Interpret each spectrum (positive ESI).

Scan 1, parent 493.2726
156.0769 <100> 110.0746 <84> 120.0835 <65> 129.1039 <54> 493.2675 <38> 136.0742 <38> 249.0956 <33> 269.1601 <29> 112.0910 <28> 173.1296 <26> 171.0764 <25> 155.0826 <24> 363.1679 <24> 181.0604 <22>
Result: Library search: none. No formula scored well. Low-mass fragments fit 171.0764 C7H11N2O3+, 156.0769 C6H10N3O2+. tR 194 s.

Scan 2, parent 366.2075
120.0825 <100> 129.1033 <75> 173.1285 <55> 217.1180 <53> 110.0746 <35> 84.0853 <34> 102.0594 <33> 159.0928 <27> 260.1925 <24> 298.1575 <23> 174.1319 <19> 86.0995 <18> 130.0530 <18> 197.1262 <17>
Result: Tentative composition C14H33NNaO8+. Another ion of the same compound would help confirm this. Some main peaks are unassigned, so the spectrum may be mixed. tR 195 s.

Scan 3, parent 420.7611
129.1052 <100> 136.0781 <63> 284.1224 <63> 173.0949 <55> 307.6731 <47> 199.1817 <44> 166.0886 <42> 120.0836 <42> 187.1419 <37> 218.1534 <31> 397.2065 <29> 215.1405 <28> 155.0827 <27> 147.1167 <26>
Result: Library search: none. No formula scored well. Low-mass fragments fit 147.1167 C11H15+. tR 195 s.

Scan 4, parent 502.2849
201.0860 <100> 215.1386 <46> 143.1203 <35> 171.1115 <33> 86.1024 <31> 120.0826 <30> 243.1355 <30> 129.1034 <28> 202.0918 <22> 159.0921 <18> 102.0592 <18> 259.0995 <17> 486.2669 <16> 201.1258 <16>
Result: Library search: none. No formula scored well. Low-mass fragments fit 159.0921 C10H11N2+, 129.1034 C6H13N2O+. Possible markers: 159.0921 (tryptophan immonium). tR 196 s.

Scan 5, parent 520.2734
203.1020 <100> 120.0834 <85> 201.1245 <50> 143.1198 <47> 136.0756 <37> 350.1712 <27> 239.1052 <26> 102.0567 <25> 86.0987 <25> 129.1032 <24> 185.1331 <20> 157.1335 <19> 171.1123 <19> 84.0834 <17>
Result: Tentative composition C25H38N5O7+. This scan alone may not settle the call. tR 196 s.
Peaks:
- 129.1032 C6H13N2O+
- 136.0756 C8H10NO+
- 157.1335 C8H17N2O+
- 185.1331 C14H17+
- 201.1245 C9H17N2O3+
- 239.1052 C14H13N3O+•
- 350.1712 C17H24N3O5+

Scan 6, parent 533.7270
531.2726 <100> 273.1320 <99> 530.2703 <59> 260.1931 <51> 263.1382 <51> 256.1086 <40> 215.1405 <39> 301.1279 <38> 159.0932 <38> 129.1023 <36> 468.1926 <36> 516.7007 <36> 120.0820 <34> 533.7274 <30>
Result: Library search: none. No formula scored well. Low-mass fragments fit 120.0820 C8H10N+. Possible markers: 120.0820 (phenylalanine immonium). tR 198 s.

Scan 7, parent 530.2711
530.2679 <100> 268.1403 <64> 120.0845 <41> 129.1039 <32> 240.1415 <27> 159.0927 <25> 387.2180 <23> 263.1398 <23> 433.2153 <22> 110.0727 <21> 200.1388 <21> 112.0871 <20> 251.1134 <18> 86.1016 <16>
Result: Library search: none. No formula scored well. Low-mass fragments fit 159.0927 C10H11N2+, 112.0871 C5H10N3+. Possible markers: 159.0927 (tryptophan immonium). tR 198 s.

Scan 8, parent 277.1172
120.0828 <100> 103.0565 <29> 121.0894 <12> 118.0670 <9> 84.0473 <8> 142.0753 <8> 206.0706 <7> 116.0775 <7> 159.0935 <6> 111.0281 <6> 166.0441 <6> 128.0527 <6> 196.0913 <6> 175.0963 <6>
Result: Likely formula C14H16N2O4 ([M+H]+, ion C14H17N2O4+). Some main peaks are unassigned, so the spectrum may be mixed. tR 198 s.

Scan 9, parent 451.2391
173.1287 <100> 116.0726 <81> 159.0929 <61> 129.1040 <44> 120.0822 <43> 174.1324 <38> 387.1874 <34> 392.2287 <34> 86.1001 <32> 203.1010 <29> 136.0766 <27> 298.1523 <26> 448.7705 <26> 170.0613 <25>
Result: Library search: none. No formula scored well. Low-mass fragments fit 136.0766 C8H10NO+, 120.0822 C8H10N+. Possible markers: 136.0766 (tyrosine immonium), 120.0822 (phenylalanine immonium). tR 199 s.

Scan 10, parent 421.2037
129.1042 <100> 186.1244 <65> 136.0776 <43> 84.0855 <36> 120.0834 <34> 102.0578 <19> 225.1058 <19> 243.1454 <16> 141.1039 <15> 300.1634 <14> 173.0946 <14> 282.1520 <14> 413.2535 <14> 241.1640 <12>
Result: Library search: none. No formula scored well. tR 199 s.

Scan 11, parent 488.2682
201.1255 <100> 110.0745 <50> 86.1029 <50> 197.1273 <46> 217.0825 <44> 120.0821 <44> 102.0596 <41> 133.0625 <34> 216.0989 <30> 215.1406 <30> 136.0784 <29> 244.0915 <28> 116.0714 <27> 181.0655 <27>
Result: Likely formula C21H37N5O8 ([M+H]+, ion C21H38N5O8+). This scan alone may not settle the call. tR 200 s.
Peaks:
- 116.0714 C5H10NO2+
- 120.0821 C8H10N+
- 181.0655 C13H9O+
- 197.1273 C8H15N5O+•
- 215.1406 C10H19N2O3+
- 216.0989 C8H14N3O4+
- 217.0825 C8H13N2O5+

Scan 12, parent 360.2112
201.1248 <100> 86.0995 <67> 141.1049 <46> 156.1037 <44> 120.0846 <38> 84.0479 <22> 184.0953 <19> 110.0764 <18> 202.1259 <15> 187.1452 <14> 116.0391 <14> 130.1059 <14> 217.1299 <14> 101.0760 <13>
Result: Tentative composition C16H30N3O6+. Some main peaks are unassigned, so the spectrum may be mixed. tR 201 s.

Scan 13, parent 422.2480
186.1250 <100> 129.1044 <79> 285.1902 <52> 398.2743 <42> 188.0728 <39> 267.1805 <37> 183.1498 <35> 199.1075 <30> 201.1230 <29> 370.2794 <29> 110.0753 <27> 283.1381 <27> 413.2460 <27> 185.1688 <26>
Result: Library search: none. No formula scored well. tR 201 s.

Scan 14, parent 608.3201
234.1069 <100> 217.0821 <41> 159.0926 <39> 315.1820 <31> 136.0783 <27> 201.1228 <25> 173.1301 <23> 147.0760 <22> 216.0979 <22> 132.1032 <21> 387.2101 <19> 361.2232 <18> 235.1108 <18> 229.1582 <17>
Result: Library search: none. No formula scored well. Low-mass fragments fit 159.0926 C10H11N2+, 132.1032 C6H14NO2+. Possible markers: 159.0926 (tryptophan immonium). tR 202 s.

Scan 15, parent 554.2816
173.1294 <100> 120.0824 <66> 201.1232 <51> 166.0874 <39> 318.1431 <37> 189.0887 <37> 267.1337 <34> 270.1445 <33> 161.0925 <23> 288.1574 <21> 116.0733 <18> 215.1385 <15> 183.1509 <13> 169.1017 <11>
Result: Likely formula C25H39N5O9 ([M+H]+, ion C25H40N5O9+). tR 202 s.
Peaks:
- 161.0925 C6H13N2O3+
- 166.0874 C9H12NO2+
- 169.1017 C13H13+
- 173.1294 C8H17N2O2+
- 183.1509 C10H19N2O+
- 189.0887 C7H13N2O4+
- 270.1445 C12H20N3O4+
- 288.1574 C12H22N3O5+
- 318.1431 C11H20N5O6+

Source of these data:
Source: Homo sapiens
Acquired on: maXis
Sample metadata: extract: ethyl acetate and methanol; clinical group: cystic fibrosis; method: Bruker maXis Impact II, C18 reversed-phase LC-MS/MS; material: sputum
Title: Longitudinal CF Sputum Samples
MassIVE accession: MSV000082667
